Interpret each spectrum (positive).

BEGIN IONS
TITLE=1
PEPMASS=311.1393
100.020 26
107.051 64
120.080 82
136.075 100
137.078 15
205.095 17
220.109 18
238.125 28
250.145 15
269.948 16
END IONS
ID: C18H19N2O3+; most likely C18H18N2O3 as [M+H]+. No structure assigned. Some main peaks are unassigned, so the spectrum may be mixed. Retention time: 2.8 min.

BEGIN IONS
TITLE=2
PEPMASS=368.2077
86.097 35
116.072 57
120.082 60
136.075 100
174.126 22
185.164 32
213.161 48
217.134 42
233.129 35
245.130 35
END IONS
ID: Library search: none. Formula: undetermined. Fragments with one fitting formula: 120.082 C8H10N+, 86.097 C5H12N+. Retention time: 3.0 min.

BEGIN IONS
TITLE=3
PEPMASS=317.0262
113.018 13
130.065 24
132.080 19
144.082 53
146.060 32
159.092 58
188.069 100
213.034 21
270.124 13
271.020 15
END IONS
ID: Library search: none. Formula: undetermined. Precursor loses CH2O2 to 271.020. Retention time: 2.7 min.

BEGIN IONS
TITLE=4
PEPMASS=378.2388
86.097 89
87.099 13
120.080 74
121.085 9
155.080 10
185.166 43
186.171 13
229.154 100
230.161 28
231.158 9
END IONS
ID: C20H32N3O4+; most likely C20H31N3O4 as [M+H]+. No structure assigned. Confidence 0.88. Retention time: 2.7 min.
Annotated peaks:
229.154 C11H21N2O3+
86.097 C5H12N+
Chance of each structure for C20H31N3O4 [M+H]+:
32% Leu-Val-Phe, CC(C)CC(N)C(=O)NC(C(=O)NC(Cc1ccccc1)C(=O)O)C(C)C
5% Val-Ile-Phe, CCC(C)C(NC(=O)C(N)C(C)C)C(=O)NC(Cc1ccccc1)C(=O)O
5% Ile-Val-Phe, CCC(C)C(N)C(=O)NC(C(=O)NC(Cc1ccccc1)C(=O)O)C(C)C
4% Phe-Leu-Val, CC(C)CC(NC(=O)C(N)Cc1ccccc1)C(=O)NC(C(=O)O)C(C)C
54% other

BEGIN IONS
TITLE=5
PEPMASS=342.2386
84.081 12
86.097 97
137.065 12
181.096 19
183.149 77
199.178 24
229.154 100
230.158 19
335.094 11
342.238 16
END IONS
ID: C17H32N3O4+; most likely C17H31N3O4 as [M+H]+. No structure assigned. Likely class: Carboxylic acids and derivatives. Confidence 0.81. Retention time: 2.6 min.
Annotated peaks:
342.238 C17H32N3O4+ precursor
229.154 C11H21N2O3+
183.149 C10H19N2O+
86.097 C5H12N+
84.081 C5H10N+
Chance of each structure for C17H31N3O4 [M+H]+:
22% Ile-Ile-Pro, CCC(C)C(N)C(=O)NC(C(=O)N1CCCC1C(=O)O)C(C)CC
13% diprotin A, CCC(C)C(N)C(=O)N1CCCC1C(=O)NC(C(=O)O)C(C)CC
7% Ile-Leu-Pro, CCC(C)C(N)C(=O)NC(CC(C)C)C(=O)N1CCCC1C(=O)O
6% Leu-Pro-Ile, CCC(C)C(NC(=O)C1CCCN1C(=O)C(N)CC(C)C)C(=O)O
52% other

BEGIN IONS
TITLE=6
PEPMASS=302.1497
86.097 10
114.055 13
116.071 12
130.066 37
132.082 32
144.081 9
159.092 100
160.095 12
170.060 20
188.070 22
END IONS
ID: [M+H]+ of C16H19N3O3; probably trp-pro, NC(Cc1c[nH]c2ccccc12)C(=O)N1CCCC1C(=O)O or a near isomer. Likely class: Carboxylic acids and derivatives. Confidence 0.76. Retention time: 2.5 min.
Annotated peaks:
188.070 C11H10NO2+
170.060 C11H8NO+
159.092 C10H11N2+
144.081 C10H10N+
132.082 C9H10N+
130.066 C9H8N+
116.071 C5H10NO2+
114.055 C5H8NO2+
86.097 C5H12N+
Chance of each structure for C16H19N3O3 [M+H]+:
76% trp-pro, NC(Cc1c[nH]c2ccccc12)C(=O)N1CCCC1C(=O)O
24% other

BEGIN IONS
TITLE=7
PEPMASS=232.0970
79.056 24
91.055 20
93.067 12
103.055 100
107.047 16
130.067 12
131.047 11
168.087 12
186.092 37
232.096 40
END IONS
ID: Best ion formula, uncertain: C13H14NO3+. Confidence 0.89. Retention time: 2.9 min.
Annotated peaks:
232.096 C13H14NO3+ precursor
186.092 C12H12NO+ (loss of CH2O2)
103.055 C8H7+
91.055 C7H7+

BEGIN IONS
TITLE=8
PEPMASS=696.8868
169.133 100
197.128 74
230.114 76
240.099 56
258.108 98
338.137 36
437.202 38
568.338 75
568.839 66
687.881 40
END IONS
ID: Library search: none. Formula: undetermined. Retention time: 2.7 min.

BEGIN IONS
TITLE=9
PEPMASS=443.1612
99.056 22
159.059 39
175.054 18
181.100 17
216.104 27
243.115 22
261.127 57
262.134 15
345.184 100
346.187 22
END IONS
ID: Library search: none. Formula: undetermined. Precursor loses H3PO4 to 345.184. Fragments with one fitting formula: 99.056 C4H7N2O+. Retention time: 3.0 min.

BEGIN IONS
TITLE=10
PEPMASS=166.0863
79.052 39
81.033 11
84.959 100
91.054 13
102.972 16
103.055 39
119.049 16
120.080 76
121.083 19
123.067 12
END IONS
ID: Ion formula C9H12NO2+; adduct and structure open. Some main peaks are unassigned, so the spectrum may be mixed. Retention time: 2.7 min.

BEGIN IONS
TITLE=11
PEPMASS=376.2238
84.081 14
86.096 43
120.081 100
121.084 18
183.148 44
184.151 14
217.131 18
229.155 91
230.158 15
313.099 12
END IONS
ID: C20H30N3O4+; most likely C20H29N3O4 as [M+H]+. No structure assigned. Confidence 0.80. Retention time: 2.7 min.
Annotated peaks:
229.155 C11H21N2O3+
120.081 C8H10N+
86.096 C5H12N+
84.081 C5H10N+
Chance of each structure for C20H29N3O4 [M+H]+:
22% Phe-Pro-Ile, CCC(C)C(NC(=O)C1CCCN1C(=O)C(N)Cc1ccccc1)C(=O)O
19% CC(C)C(NC(=O)C1CCN(C(=O)C(N)Cc2ccccc2)CC1)C(=O)O
59% other

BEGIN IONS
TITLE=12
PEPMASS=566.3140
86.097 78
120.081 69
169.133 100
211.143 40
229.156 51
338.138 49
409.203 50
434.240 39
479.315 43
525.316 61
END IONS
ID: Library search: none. Formula: undetermined. Fragments with one fitting formula: 120.081 C8H10N+, 86.097 C5H12N+. Retention time: 2.7 min.

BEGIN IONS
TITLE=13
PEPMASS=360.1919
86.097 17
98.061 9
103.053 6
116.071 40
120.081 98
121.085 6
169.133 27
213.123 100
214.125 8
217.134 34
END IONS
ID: [M+H]+ of C19H25N3O4; probably Phe-Pro-Pro, NC(Cc1ccccc1)C(=O)N1CCCC1C(=O)N1CCCC1C(=O)O or a near isomer. Likely class: Polypeptides. Confidence 0.74. Retention time: 2.5 min.
Annotated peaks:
217.134 C13H17N2O+
213.123 C10H17N2O3+
169.133 C9H17N2O+
120.081 C8H10N+
116.071 C5H10NO2+
98.061 C5H8NO+
86.097 C5H12N+
Chance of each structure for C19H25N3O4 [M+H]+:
74% Phe-Pro-Pro, NC(Cc1ccccc1)C(=O)N1CCCC1C(=O)N1CCCC1C(=O)O
26% other

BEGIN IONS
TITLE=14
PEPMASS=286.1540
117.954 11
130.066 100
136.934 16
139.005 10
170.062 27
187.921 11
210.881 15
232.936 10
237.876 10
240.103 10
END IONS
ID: Best ion formula, uncertain: C16H20N3O2+. Confidence 0.55. Retention time: 3.0 min.
Annotated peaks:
240.103 C15H14NO2+ (loss of CH6N2)
130.066 C9H8N+

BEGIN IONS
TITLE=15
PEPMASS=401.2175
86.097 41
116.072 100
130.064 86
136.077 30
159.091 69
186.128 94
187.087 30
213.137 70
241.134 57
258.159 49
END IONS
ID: Tentatively CC(C)C(NC(=O)C(N)Cc1c[nH]c2ccccc12)C(=O)N1CCCC1C(=O)O or a related isomer (C21H28N4O4, [M+H]+). Likely class: Carboxylic acids and derivatives. A better scan would help confirm this. Confidence 0.51. Retention time: 2.6 min.
Annotated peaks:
241.134 C15H17N2O+
187.087 C11H11N2O+
186.128 C13H16N+
159.091 C10H11N2+
116.072 C5H10NO2+
86.097 C5H12N+
Chance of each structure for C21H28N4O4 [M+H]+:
35% CC(C)C(NC(=O)C(N)Cc1c[nH]c2ccccc12)C(=O)N1CCCC1C(=O)O
65% other

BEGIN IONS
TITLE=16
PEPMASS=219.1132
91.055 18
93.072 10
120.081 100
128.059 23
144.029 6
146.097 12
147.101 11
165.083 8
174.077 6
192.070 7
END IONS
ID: C12H15N2O2+; most likely C12H14N2O2 as [M+H]+. No structure assigned. Confidence 0.84. Retention time: 2.6 min.
Annotated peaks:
146.097 C10H12N+ (loss of C2H3NO2)
120.081 C8H10N+ (loss of C4H5NO2)
91.055 C7H7+

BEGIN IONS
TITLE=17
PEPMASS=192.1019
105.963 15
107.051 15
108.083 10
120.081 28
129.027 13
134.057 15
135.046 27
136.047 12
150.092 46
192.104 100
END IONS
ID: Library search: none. Formula: undetermined. Precursor loses C2H2O to 150.092. Fragments with one fitting formula: 150.092 C9H12NO+, 120.081 C8H10N+. Retention time: 2.7 min.

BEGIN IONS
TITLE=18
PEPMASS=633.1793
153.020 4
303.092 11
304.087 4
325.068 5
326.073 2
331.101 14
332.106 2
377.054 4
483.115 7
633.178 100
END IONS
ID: [M+Na]+ of C28H34O15; probably Hesperidin, COc1ccc(C2CC(=O)c3c(O)cc(OC4OC(COC5OC(C)C(O)C(O)C5O)C(O)C(O)C4O)cc3O2)cc1O or a near isomer. Likely class: Flavonoids. Confidence 0.86. Retention time: 2.9 min.
Annotated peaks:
633.178 C28H34NaO15+ precursor
377.054 C8H18NaO15+
325.068 C16H14NaO6+
303.092 C9H19O11+
Chance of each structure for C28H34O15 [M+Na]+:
29% Hesperidin, COc1ccc(C2CC(=O)c3c(O)cc(OC4OC(COC5OC(C)C(O)C(O)C5O)C(O)C(O)C4O)cc3O2)cc1O
10% Neohesperidin, COc1ccc(C2CC(=O)c3c(O)cc(OC4OC(CO)C(O)C(O)C4OC4OC(C)C(O)C(O)C4O)cc3O2)cc1O
4% COc1cc(C2CC(=O)c3c(O)cc(OC4OC(CO)C(O)C(O)C4OC4OC(C)C(O)C(O)C4O)cc3O2)ccc1O
57% other

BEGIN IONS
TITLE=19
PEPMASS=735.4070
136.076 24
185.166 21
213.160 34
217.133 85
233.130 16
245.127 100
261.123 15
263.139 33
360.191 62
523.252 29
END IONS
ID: Tentatively CC(C)CC(N)C(=O)NC(C(=O)NC(Cc1ccc(O)cc1)C(=O)N1CCCC1C(=O)NC(Cc1ccccc1)C(=O)N1CCCC1C(=O)O)C(C)C or a related isomer (C39H54N6O8, [M+H]+). Likely class: Polypeptides. Confidence 0.52. Retention time: 3.0 min.
Annotated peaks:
523.252 C23H35N6O8+
360.191 C19H26N3O4+
263.139 C14H19N2O3+
261.123 C14H17N2O3+
217.133 C13H17N2O+
213.160 C11H21N2O2+
185.166 C10H21N2O+
136.076 C8H10NO+
Chance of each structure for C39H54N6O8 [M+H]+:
38% CC(C)CC(N)C(=O)NC(C(=O)NC(Cc1ccc(O)cc1)C(=O)N1CCCC1C(=O)NC(Cc1ccccc1)C(=O)N1CCCC1C(=O)O)C(C)C
3% CCC(C)C(NC(=O)C(N)C(C)C)C(=O)NC(Cc1ccc(O)cc1)C(=O)N1CCCC1C(=O)NC(Cc1ccccc1)C(=O)N1CCCC1C(=O)O (in silico)
59% other

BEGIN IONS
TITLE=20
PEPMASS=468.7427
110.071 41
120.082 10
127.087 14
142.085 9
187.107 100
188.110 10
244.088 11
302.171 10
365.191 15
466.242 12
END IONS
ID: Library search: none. Formula: undetermined. Fragments with one fitting formula: 120.082 C8H10N+, 110.071 C5H8N3+. Retention time: 2.6 min.

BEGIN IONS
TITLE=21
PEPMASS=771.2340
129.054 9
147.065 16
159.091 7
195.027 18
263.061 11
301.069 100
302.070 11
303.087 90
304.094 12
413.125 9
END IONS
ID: Best ion formula, uncertain: C34H43O20+. Confidence 0.58. Retention time: 2.8 min.
Annotated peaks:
413.125 C22H21O8+
304.094 C16H16O6+•
303.087 C16H15O6+
301.069 C16H13O6+
263.061 C6H15O11+
147.065 C6H11O4+
Chance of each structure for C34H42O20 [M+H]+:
21% Kaempferol 4'-methyl ether 3-(2Glc-glucosylrutinoside), COc1ccc(-c2oc3cc(O)cc(O)c3c(=O)c2OC2OC(COC3OC(C)C(O)C(O)C3O)C(O)C(O)C2OC2OC(CO)C(O)C(O)C2O)cc1
5% COc1cc(O)c2c(=O)c(OC3OC(CO)C(O)C(O)C3OC3OC(C)C(O)C(O)C3O)c(-c3ccc(OC4OC(CO)C(O)C(O)C4O)cc3)oc2c1
74% other

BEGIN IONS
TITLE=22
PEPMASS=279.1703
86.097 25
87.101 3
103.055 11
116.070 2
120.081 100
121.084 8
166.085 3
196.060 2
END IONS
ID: Tentatively H-Phe-Leu-OH, CC(C)CC(NC(=O)C(N)Cc1ccccc1)C(=O)O or a related isomer (C15H22N2O3, [M+H]+). Likely class: Carboxylic acids and derivatives. Confidence 0.54. Retention time: 2.5 min.
Annotated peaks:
120.081 C8H10N+
103.055 C8H7+
86.097 C5H12N+

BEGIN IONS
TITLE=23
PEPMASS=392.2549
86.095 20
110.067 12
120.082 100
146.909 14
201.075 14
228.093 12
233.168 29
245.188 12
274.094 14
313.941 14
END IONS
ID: Best ion formula, uncertain: C21H34N3O4+. Retention time: 3.0 min.

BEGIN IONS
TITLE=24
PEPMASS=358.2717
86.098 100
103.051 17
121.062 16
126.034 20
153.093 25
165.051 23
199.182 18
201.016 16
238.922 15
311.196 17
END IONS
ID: Ion formula C18H36N3O4+; adduct and structure open. A better scan would help confirm this. Retention time: 2.7 min.

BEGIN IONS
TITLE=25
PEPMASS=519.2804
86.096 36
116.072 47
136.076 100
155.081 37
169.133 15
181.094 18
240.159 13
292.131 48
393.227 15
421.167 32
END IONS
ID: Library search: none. Formula: undetermined. Fragments with one fitting formula: 136.076 C8H10NO+, 86.096 C5H12N+. Retention time: 2.8 min.

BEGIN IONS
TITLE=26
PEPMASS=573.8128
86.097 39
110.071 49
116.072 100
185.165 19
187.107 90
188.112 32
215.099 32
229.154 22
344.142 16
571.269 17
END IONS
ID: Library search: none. Formula: undetermined. Fragments with one fitting formula: 110.071 C5H8N3+, 86.097 C5H12N+. Retention time: 2.9 min.

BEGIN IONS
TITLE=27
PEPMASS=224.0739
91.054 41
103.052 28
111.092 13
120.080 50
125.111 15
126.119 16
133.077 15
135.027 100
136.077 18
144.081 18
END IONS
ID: Best ion formula, uncertain: C11H14NO2S+. Confidence 0.80. Retention time: 2.6 min.
Annotated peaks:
144.081 C10H10N+ (loss of CH4O2S)
135.027 C8H7S+ (loss of C3H7NO2)
120.080 C8H10N+
91.054 C7H7+
Chance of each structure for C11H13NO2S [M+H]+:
32% 2-(4-methylphenyl)-1,3-thiazolidine-4-carboxylic acid, Cc1ccc(C2NC(C(=O)O)CS2)cc1
19% 2-benzyl-1,3-thiazolidine-4-carboxylic acid, O=C(O)C1CSC(Cc2ccccc2)N1
11% 2-methyl-2-phenyl-1,3-thiazolidine-4-carboxylic acid, CC1(c2ccccc2)NC(C(=O)O)CS1
4% 2-(2-methylphenyl)-1,3-thiazolidine-4-carboxylic acid, Cc1ccccc1C1NC(C(=O)O)CS1
34% other

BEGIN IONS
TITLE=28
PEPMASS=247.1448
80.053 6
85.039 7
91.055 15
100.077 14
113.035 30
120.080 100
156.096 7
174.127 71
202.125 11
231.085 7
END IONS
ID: Best ion formula, uncertain: C14H19N2O2+. Confidence 0.90. Retention time: 3.0 min.
Annotated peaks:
174.127 C12H16N+ (loss of C2H3NO2)
120.080 C8H10N+
113.035 C4H5N2O2+
100.077 C5H10NO+
91.055 C7H7+

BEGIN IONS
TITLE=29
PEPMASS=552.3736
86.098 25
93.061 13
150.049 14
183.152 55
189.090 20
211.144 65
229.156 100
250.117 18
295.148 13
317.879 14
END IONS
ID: Best ion formula, uncertain: C28H50N5O6+. Retention time: 3.1 min.

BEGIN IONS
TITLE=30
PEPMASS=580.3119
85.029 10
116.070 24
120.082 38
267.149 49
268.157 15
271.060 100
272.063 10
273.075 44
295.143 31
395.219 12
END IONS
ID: Best ion formula, uncertain: C31H42N5O6+. Confidence 0.58. Retention time: 2.8 min.
Annotated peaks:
395.219 C20H31N2O6+
273.075 C15H13O5+
271.060 C15H11O5+
268.157 C15H18N5+
267.149 C17H19N2O+
120.082 C8H10N+
116.070 C5H10NO2+
85.029 C4H5O2+
Chance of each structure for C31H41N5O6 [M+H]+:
39% CC(NC(=O)C(NC(=O)C(Cc1ccccc1)NC(=O)C(N)Cc1ccccc1)C(C)C)C(=O)N1CCCC1C(=O)O
61% other

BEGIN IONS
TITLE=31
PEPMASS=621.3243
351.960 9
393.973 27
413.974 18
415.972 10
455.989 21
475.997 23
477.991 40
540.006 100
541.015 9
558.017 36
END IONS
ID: C29H45N6O9+; most likely C29H44N6O9 as [M+H]+. No structure assigned. Some main peaks are unassigned, so the spectrum may be mixed. Retention time: 2.7 min.

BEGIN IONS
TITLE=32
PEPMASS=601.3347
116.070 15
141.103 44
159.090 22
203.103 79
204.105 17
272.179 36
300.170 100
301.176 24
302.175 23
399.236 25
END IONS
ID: Best ion formula, uncertain: C30H45N6O7+. Confidence 0.64. Retention time: 2.7 min.
Annotated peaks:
141.103 C7H13N2O+
116.070 C5H10NO2+
Chance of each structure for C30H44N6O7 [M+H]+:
9% CC(C)CC(NC(=O)C(N)Cc1c[nH]c2ccccc12)C(=O)NC(CO)C(=O)NC(C(=O)N1CCCC1C(=O)O)C(C)C (in silico)
4% CCC(C)C(NC(C)=O)C(=O)NC(C(=O)NC(Cc1c[nH]c2ccccc12)C(=O)NC(CCC(N)=O)C(=O)O)C(C)CC
87% other

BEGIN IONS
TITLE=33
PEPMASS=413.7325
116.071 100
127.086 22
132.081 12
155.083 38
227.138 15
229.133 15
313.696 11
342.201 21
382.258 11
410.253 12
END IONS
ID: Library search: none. Formula: undetermined. Fragments with one fitting formula: 132.081 C9H10N+, 116.071 C5H10NO2+. Retention time: 2.5 min.

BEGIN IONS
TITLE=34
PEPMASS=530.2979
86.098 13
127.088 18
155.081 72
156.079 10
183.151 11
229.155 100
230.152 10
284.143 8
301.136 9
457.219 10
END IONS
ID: Best ion formula, uncertain: C27H40N5O6+. A better scan would help confirm this. Confidence 0.84. Retention time: 2.8 min.
Annotated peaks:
284.143 C21H18N+
229.155 C11H21N2O3+
155.081 C7H11N2O2+
Chance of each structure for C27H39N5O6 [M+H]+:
6% CCC(C)C(NC(=O)C1CCCN1C(=O)C(Cc1ccccc1)NC(=O)C1CCCN1C(=O)CN)C(=O)O
5% CC(C)CC(NC(=O)C1CCCN1C(=O)C(Cc1ccccc1)NC(=O)C1CCCN1C(=O)CN)C(=O)O
89% other

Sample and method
Sample origin: Bacteroides fragilis
Mass spectrometer: maXis
Study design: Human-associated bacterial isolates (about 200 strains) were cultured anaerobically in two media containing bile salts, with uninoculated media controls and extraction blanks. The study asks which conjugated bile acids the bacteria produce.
Material: bacterial culture
Extract: methanol
Strain: Bacteroides fragilis CL03T12C07
Method: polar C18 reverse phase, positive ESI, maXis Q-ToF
Medium: fecal culture medium with bile salts
Time: 72 h anaerobic incubation
Dataset: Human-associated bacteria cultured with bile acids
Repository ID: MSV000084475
